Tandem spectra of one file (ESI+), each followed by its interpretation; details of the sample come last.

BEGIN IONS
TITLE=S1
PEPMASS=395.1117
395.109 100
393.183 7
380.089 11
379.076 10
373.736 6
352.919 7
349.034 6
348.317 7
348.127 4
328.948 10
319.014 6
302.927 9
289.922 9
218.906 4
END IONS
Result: Composition C20H20NaO7+; not identified further. This scan alone may not settle the call. RT 4.9 min.

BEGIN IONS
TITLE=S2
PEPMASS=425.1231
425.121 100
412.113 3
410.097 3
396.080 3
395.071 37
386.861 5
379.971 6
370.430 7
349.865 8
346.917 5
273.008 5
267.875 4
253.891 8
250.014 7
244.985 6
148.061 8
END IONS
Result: Composition C21H22NaO8+; not identified further. This scan alone may not settle the call. RT 5.3 min.

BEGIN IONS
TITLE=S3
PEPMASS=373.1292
373.130 100 C20H21O7+ (precursor)
371.249 3
357.094 5 C19H17O7+
348.005 2
345.133 2 C19H21O6+
345.080 4
344.083 5
343.080 39 C18H15O7+
342.674 3
328.058 4
326.918 3
320.922 3
318.087 3
315.090 4
313.070 4 C17H13O6+
298.032 3
165.053 3 C9H9O3+
133.087 3
END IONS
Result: Best ion formula, uncertain: C20H21O7+. RT 4.5 min.

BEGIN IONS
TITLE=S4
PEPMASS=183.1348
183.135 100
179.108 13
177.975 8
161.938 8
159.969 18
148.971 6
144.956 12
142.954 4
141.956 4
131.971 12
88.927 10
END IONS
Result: Best ion formula, uncertain: C9H20NaO2+. Another ion of the same compound would help confirm this. RT 3.3 min.

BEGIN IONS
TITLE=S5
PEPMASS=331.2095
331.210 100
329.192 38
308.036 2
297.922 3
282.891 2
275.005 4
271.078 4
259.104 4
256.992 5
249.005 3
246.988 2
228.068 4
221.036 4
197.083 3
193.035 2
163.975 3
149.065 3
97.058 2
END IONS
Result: Best ion formula, uncertain: C15H32NaO6+. Another ion of the same compound would help confirm this. RT 3.0 min.

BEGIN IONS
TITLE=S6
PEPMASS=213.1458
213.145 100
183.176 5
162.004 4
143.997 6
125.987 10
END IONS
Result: Composition C10H22NaO3+; not identified further. Another ion of the same compound would help confirm this. RT 3.9 min.

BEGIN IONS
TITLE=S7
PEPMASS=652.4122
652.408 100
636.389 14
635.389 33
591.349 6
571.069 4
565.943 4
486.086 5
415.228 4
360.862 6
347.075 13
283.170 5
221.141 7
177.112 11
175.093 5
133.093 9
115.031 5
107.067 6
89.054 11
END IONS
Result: Best ion formula, uncertain: C28H62NO15+. This scan alone may not settle the call. RT 2.7 min.

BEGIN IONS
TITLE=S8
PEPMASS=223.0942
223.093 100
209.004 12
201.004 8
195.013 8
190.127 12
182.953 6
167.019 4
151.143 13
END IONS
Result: Composition C10H16NaO4+; not identified further. Another ion of the same compound would help confirm this. RT 4.5 min.

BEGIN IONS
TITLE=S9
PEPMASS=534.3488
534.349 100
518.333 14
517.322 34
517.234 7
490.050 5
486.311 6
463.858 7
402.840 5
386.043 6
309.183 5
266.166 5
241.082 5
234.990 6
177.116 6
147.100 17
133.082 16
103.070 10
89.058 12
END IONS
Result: C23H52NO12+; most likely C23H48O12 as [M+NH4]+. No structure assigned. RT 2.7 min.

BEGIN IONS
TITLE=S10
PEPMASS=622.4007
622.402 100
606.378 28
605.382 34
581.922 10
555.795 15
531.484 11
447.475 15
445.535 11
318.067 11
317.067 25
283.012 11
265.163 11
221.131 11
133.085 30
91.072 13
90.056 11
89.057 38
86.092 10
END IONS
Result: Best ion formula, uncertain: C27H60NO14+. This scan alone may not settle the call. RT 2.9 min.

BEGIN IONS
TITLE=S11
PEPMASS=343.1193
343.119 100 C19H19O6+ (precursor)
338.193 5
329.086 5
328.095 6
314.076 5
313.067 45 C17H13O6+
299.094 9
297.073 5 C17H13O5+
294.051 5
285.075 12 C16H13O5+
285.051 7
282.091 11
281.074 7
273.071 6
267.074 4
253.073 5
181.016 5
122.044 4
END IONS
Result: Tentatively Scutellarein tetramethyl ether, COc1ccc(-c2cc(=O)c3c(OC)c(OC)c(OC)cc3o2)cc1 or a related isomer (C19H18O6, [M+H]+). Likely class: Flavonoids. RT 5.3 min.
Chance of each structure for C19H18O6 [M+H]+: 0.21 Scutellarein tetramethyl ether, COc1ccc(-c2cc(=O)c3c(OC)c(OC)c(OC)cc3o2)cc1 | 0.79 not listed

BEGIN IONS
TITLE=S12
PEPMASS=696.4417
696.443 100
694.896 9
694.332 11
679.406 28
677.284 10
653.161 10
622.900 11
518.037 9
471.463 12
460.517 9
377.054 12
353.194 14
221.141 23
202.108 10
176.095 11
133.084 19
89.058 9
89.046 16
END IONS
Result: Composition C30H66NO16+; not identified further. This scan alone may not settle the call. RT 2.8 min.

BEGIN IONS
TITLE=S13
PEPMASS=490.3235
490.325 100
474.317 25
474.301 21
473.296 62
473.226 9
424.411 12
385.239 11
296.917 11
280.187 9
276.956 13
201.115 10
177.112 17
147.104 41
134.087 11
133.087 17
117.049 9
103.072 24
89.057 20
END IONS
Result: Best ion formula, uncertain: C21H48NO11+. RT 2.5 min.

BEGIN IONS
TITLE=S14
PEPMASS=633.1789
633.180 100 C28H34NaO15+ (precursor)
631.160 3
631.142 3
630.676 7
630.170 6
477.121 5
476.114 15
396.066 4
395.064 4
377.058 4
359.042 2
331.099 6
305.091 2
304.092 4
303.088 11 C16H15O6+
214.992 2
153.015 2 C5H6NaO4+
85.021 4
END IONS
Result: Best ion formula, uncertain: C28H34NaO15+. RT 2.8 min.
Chance of each structure for C28H34O15 [M+Na]+: 0.10 Hesperidin, COc1ccc(C2CC(=O)c3c(O)cc(OC4OC(COC5OC(C)C(O)C(O)C5O)C(O)C(O)C4O)cc3O2)cc1O | 0.06 Clematin, COc1cc(C2CC(=O)c3c(O)cc(OC4OC(COC5OC(C)C(O)C(O)C5O)C(O)C(O)C4O)cc3O2)ccc1O | 0.04 COc1cc(C2CC(=O)c3c(O)cc(OC4OC(CO)C(O)C(O)C4OC4OC(C)C(O)C(O)C4O)cc3O2)ccc1O | 0.04 Neohesperidin, COc1ccc(C2CC(=O)c3c(O)cc(OC4OC(CO)C(O)C(O)C4OC4OC(C)C(O)C(O)C4O)cc3O2)cc1O | 0.76 not listed

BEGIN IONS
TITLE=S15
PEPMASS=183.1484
183.147 82 C10H19N2O+ (precursor)
165.130 5
164.985 7
159.966 47
158.140 6
157.136 7
156.138 100 C9H18NO+
141.955 14
137.006 12
133.937 6
131.973 10
113.961 12
109.026 8
END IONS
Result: C10H19N2O+; most likely C10H18N2O as [M+H]+. No structure assigned. RT 2.9 min.

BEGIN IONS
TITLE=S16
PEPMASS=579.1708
579.165 10 C27H31O14+ (precursor)
526.925 5
471.556 4
457.034 4
453.885 4
435.123 6 C21H23O10+
434.123 12
433.116 33
300.130 4
292.960 3
282.040 4
272.065 18
271.059 100 C15H11O5+
212.937 3
180.914 4
129.056 3
END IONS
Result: C27H31O14+; most likely C27H30O14 as [M+H]+. No structure assigned. This scan alone may not settle the call. RT 2.7 min.

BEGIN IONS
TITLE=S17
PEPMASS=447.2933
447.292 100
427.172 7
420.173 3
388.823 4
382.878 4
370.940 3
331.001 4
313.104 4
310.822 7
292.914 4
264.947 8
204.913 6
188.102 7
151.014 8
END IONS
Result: Best ion formula, uncertain: C21H44NaO8+. Another ion of the same compound would help confirm this. RT 4.3 min.

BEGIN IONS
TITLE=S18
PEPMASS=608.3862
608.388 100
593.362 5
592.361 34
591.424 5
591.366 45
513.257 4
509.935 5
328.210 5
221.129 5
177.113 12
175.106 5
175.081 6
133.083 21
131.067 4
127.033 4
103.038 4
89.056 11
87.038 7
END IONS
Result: Best ion formula, uncertain: C26H58NO14+. This scan alone may not settle the call. RT 2.5 min.

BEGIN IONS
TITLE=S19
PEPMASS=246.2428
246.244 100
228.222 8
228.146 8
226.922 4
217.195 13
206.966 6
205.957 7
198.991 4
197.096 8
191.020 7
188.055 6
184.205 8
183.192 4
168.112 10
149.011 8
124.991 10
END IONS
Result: Best ion formula, uncertain: C14H32NO2+. This scan alone may not settle the call. RT 4.2 min.

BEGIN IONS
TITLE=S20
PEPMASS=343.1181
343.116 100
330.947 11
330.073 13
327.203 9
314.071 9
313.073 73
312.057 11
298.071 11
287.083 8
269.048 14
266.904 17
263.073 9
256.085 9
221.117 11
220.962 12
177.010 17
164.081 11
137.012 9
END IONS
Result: Composition C19H19O6+; not identified further. This scan alone may not settle the call. RT 4.9 min.

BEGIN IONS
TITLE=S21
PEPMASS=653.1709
487.978 5
456.997 6
425.103 6
415.988 8
414.747 6
348.078 11
347.079 100 C10H19O13+
332.052 6
332.022 5
315.047 6 C16H11O7+
289.095 5
273.034 7
260.056 7
258.952 5
187.060 14 C8H11O5+
163.059 10 C6H11O5+
127.043 9
109.024 5
END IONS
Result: Best ion formula, uncertain: C29H33O17+. RT 2.9 min.

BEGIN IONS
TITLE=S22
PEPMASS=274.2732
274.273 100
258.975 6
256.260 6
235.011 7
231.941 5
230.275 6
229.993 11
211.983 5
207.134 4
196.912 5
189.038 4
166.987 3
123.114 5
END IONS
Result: Composition C16H36NO2+; not identified further. This scan alone may not settle the call. RT 5.4 min.

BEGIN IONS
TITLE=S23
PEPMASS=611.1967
609.182 10
466.154 5
465.135 15 C22H25O11+
464.136 5
463.122 23 C22H23O11+
431.139 6 C15H27O14+
345.105 7
304.089 8
303.087 100 C16H15O6+
302.072 10
301.073 41 C9H17O11+
286.051 7
195.030 4 C9H7O5+
177.054 10 C10H9O3+
153.017 8 C7H5O4+
147.061 10
129.052 9
85.024 14
END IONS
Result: Tentatively Hesperidin, COc1ccc(C2CC(=O)c3c(O)cc(OC4OC(COC5OC(C)C(O)C(O)C5O)C(O)C(O)C4O)cc3O2)cc1O or a related isomer (C28H34O15, [M+H]+). Likely class: Flavonoids. RT 2.8 min.
Chance of each structure for C28H34O15 [M+H]+: 0.65 Hesperidin, COc1ccc(C2CC(=O)c3c(O)cc(OC4OC(COC5OC(C)C(O)C(O)C5O)C(O)C(O)C4O)cc3O2)cc1O | 0.04 Clematin, COc1cc(C2CC(=O)c3c(O)cc(OC4OC(COC5OC(C)C(O)C(O)C5O)C(O)C(O)C4O)cc3O2)ccc1O | 0.04 Neohesperidin, COc1ccc(C2CC(=O)c3c(O)cc(OC4OC(CO)C(O)C(O)C4OC4OC(C)C(O)C(O)C4O)cc3O2)cc1O | 0.03 COc1ccc(C=CC(=O)c2c(O)cc(OC3OC(CO)C(O)C(O)C3OC3OC(C)C(O)C(O)C3O)cc2O)cc1O | 0.24 not listed

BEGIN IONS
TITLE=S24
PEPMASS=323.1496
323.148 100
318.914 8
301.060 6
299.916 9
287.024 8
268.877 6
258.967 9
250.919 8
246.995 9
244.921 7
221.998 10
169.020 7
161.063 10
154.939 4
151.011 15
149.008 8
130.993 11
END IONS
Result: Composition C15H24NaO6+; not identified further. Another ion of the same compound would help confirm this. RT 5.8 min.

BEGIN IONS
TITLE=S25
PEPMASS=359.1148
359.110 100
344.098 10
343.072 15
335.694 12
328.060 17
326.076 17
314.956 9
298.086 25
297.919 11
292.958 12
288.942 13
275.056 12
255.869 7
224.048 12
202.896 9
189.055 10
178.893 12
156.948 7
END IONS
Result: Composition C19H19O7+; not identified further. This scan alone may not settle the call. RT 5.6 min.

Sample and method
Acquired on: maXis 4G
Run type: blank
Title: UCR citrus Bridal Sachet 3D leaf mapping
